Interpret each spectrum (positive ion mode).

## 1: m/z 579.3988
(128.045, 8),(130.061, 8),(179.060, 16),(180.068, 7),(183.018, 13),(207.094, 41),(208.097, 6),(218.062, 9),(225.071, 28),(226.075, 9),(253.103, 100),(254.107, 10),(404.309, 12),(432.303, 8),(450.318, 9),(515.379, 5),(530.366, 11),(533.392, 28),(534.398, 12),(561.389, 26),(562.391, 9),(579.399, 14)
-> Neutral losses: H2O to 561.389, CH2O2 to 533.392. Observed at 6.4 min.

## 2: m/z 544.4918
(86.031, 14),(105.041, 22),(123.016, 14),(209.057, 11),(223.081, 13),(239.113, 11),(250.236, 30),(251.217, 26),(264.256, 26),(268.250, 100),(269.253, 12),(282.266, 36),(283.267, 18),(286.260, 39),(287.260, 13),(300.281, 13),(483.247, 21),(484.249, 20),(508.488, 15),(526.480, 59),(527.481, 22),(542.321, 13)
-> Neutral losses: H2O to 526.480. Observed at 7.1 min.

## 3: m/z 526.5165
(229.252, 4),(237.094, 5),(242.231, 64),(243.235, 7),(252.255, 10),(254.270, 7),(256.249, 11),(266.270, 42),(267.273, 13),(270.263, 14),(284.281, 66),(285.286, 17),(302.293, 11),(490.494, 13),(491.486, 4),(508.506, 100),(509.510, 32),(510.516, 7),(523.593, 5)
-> Neutral losses: H2O to 508.506, 2 H2O to 490.494. Observed at 8.1 min.

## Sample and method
Source: Amanita gemmata
Mass spectrometer: impact HD
Sample: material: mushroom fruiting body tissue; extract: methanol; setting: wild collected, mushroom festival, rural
Dataset: Mount Pisgah Mushrooms 2019 Samples
Tags: Mushrooms, Mount Pisgah
Accession: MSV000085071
